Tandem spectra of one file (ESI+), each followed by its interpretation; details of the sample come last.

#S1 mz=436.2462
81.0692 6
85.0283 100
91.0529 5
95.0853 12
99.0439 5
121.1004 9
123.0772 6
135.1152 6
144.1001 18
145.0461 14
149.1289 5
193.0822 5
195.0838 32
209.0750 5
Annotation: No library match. No confident formula. Small ions: 149.1289 C6H17N2O2+, 121.1004 C9H13+, 99.0439 C5H7O2+, 95.0853 C7H11+, 85.0283 C4H5O2+, 81.0692 C6H9+. Observed at 355 s.

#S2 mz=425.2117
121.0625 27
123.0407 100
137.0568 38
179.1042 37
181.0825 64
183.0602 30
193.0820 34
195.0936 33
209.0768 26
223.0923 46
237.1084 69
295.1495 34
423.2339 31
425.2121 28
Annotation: Best ion formula, uncertain: C20H34NaO8+. A better scan would help confirm this. Observed at 641 s.

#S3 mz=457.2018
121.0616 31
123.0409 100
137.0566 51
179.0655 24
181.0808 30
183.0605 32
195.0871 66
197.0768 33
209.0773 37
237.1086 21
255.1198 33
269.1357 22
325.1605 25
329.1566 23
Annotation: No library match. No confident formula. Losses from the precursor: C5H8O4 to 325.1605. Observed at 589 s.

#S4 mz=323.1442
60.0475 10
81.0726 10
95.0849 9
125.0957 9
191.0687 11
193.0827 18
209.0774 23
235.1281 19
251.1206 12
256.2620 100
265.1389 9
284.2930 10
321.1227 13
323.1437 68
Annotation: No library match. No confident formula. Small ions: 125.0957 C8H13O+, 95.0849 C7H11+. Observed at 538 s.

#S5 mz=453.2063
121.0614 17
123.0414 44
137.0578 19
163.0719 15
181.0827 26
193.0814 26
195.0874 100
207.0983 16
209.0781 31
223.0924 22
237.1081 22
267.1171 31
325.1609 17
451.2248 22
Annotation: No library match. No confident formula. Observed at 596 s.

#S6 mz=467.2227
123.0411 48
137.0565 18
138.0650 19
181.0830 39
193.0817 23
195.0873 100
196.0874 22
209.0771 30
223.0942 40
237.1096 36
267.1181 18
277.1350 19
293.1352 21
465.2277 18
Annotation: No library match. No confident formula. Observed at 619 s.

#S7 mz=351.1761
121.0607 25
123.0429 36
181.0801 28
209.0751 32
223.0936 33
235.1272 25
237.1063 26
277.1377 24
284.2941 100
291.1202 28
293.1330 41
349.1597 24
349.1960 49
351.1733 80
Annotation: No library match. No confident formula. Observed at 577 s.

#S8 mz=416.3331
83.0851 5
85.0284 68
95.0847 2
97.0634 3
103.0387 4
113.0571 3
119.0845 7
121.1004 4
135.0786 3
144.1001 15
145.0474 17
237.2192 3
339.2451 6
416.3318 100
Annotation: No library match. No confident formula. Small ions: 121.1004 C9H13+, 103.0387 C4H7O3+, 85.0284 C4H5O2+, 83.0851 C6H11+. Observed at 362 s.

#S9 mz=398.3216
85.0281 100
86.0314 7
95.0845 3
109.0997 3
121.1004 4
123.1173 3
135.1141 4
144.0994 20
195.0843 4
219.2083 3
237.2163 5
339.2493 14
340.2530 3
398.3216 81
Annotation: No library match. No confident formula. Losses from the precursor: C3H9N to 339.2493. Small ions: 85.0281 C4H5O2+. Observed at 379 s.

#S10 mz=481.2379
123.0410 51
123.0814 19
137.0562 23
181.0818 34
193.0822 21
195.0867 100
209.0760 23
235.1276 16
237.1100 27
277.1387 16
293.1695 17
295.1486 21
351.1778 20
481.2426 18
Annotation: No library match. No confident formula. Observed at 571 s.

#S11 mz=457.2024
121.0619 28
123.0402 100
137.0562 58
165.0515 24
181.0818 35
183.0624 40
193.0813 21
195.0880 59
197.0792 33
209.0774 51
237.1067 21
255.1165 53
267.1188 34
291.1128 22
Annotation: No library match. No confident formula. Observed at 557 s.

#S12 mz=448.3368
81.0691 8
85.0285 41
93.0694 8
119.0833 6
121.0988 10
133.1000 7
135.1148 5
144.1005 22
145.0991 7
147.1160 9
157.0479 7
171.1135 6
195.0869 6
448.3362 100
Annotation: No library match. No confident formula. Small ions: 93.0694 C7H9+, 85.0285 C4H5O2+, 81.0691 C6H9+. Observed at 389 s.

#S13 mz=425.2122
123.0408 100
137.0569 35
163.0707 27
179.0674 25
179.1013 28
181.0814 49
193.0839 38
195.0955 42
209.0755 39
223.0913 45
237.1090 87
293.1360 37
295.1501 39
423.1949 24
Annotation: Ion C20H34NaO8+, likely [M+Na]+ of C20H34O8; structure open. Estimated probability 0.88. Observed at 675 s.
Peak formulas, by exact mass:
  137.0569: C6H10NaO2+
  179.0674: C8H12NaO3+
  193.0839: C9H14NaO3+
  237.1090: C11H18NaO4+ (loss of C9H16O4)
  293.1360: C14H22NaO5+ (loss of C6H12O3)
  295.1501: C14H24NaO5+ (loss of C6H10O3)

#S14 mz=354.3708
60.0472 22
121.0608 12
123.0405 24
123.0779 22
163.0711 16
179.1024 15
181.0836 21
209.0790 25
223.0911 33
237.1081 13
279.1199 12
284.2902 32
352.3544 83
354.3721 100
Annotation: Best ion formula, uncertain: C23H48NO+. A better scan would help confirm this. Some main peaks are unassigned, so the spectrum may be mixed. Observed at 585 s.

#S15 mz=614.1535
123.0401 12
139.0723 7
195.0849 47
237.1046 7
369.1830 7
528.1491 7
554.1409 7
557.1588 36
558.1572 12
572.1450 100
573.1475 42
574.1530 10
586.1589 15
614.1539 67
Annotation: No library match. No confident formula. Losses from the precursor: CO to 586.1589, C2H2O to 572.1450. Observed at 350 s.

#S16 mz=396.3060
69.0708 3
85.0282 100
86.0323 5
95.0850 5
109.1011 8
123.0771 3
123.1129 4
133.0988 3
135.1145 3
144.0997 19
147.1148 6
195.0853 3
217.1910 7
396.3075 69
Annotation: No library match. No confident formula. Small ions: 109.1011 C8H13+, 95.0850 C7H11+, 85.0282 C4H5O2+. Observed at 359 s.

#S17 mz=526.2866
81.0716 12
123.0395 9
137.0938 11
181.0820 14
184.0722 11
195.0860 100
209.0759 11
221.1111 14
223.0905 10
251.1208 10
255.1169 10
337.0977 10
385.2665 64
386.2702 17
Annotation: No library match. No confident formula. Observed at 371 s.

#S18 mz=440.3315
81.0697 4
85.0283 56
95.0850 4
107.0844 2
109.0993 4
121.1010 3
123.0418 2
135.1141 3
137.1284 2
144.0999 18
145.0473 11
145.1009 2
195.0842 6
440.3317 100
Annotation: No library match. No confident formula. Small ions: 121.1010 C9H13+, 95.0850 C7H11+, 85.0283 C4H5O2+, 81.0697 C6H9+. Observed at 354 s.

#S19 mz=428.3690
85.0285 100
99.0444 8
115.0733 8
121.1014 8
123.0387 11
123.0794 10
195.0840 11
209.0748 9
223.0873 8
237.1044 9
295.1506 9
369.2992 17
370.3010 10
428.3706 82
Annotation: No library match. No confident formula. Small ions: 121.1014 C9H13+, 99.0444 C5H7O2+, 85.0285 C4H5O2+. Observed at 438 s.

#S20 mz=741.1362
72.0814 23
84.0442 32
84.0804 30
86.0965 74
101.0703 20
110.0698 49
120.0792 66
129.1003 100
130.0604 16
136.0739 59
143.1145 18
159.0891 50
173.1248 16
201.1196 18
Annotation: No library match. No confident formula. Small ions: 101.0703 C4H9N2O+, 86.0965 C5H12N+, 84.0804 C5H10N+, 84.0442 C4H6NO+. Possible markers: 86.0965 (leucine or isoleucine immonium), 84.0804 (lysine or pipecolate immonium), 84.0442 (glutamate or glutamine fragment). Observed at 332 s.

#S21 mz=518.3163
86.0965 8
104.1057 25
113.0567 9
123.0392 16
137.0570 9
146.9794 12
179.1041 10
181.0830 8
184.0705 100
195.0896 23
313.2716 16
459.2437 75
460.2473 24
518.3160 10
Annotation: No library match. No confident formula. Losses from the precursor: C3H9N to 459.2437. Small ions: 86.0965 C5H12N+. Observed at 392 s.

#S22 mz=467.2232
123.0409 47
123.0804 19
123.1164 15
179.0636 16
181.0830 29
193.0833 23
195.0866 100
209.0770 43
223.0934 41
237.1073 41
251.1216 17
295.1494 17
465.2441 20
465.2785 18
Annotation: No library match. No confident formula. Small ions: 123.1164 C9H15+, 123.0804 C8H11O+. Observed at 560 s.

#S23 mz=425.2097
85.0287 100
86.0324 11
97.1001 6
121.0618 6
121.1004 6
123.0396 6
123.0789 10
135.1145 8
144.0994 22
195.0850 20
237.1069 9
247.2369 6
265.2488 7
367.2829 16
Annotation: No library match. No confident formula. Small ions: 121.1004 C9H13+, 85.0287 C4H5O2+. Observed at 409 s.

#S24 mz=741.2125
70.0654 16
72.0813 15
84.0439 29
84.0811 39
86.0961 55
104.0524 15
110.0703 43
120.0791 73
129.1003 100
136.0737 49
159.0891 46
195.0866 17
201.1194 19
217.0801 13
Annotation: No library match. No confident formula. Small ions: 86.0961 C5H12N+, 84.0811 C5H10N+, 84.0439 C4H6NO+, 72.0813 C4H10N+, 70.0654 C4H8N+. Possible markers: 86.0961 (leucine or isoleucine immonium), 84.0811 (lysine or pipecolate immonium), 84.0439 (glutamate or glutamine fragment). Observed at 334 s.

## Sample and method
Sample origin: Rattus sp.
Instrument: maXis
Preparation in this study: C18 reversed-phase UHPLC with Bruker maXis Impact, positive polarity LC-MS/MS.
Extract: dilution 1X
Material: pelvic floor muscle
Project: Rat Pelvic Floor Muscles Test Dataset Upload 2
MassIVE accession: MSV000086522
